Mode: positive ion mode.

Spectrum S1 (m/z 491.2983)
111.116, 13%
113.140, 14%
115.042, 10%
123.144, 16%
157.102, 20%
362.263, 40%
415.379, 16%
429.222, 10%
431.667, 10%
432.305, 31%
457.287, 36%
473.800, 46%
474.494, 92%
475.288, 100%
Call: Fragments with one fitting formula: 157.102 C12H13+, 111.116 C8H15+. RT = 3.4 min

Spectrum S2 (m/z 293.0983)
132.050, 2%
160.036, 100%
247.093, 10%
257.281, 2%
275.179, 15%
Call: Tentatively EDTA, O=C(O)CN(CCN(CC(=O)O)CC(=O)O)CC(=O)O or a related isomer (C10H16N2O8, [M+H]+). A better scan would help confirm this. RT = 2.3 min.
Chance of each structure for C10H16N2O8 [M+H]+: EDTA, O=C(O)CN(CCN(CC(=O)O)CC(=O)O)CC(=O)O 20%; O=COCN(CCN(CC(=O)O)CC(=O)O)COC=O 6%; not listed 74%
Peak formulas, by exact mass: m/z 247.093 C9H15N2O6+ loss of CH2O2

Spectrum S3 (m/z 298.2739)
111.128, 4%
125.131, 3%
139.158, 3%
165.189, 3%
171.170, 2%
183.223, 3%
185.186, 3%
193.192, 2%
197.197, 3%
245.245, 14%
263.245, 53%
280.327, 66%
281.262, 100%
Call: Best ion formula, uncertain: C18H36NO2+. Much of the strong signal is not assigned to this ion. RT = 6.8 min

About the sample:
Sample origin: Homo sapiens
Instrument: LTQ Velos ETD
Sample: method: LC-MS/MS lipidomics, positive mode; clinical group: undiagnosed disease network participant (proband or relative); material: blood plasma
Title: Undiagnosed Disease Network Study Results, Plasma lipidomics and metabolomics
